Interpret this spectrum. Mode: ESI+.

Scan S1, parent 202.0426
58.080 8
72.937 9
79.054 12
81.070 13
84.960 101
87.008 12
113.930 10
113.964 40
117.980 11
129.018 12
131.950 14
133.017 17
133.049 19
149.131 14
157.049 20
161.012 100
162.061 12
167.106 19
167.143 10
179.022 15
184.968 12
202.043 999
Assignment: Reads as inorganic or metal-containing ion. This scan alone may not settle the call. Confidence 0.62. RT 6.1 min.

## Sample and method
Organisms in the study include: Bacteria, Fungi
Instrument: Q Exactive Plus
Sample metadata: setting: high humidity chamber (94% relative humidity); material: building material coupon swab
Data set: Microbial and metabolic succession on common building materials under high humidity conditions
Repository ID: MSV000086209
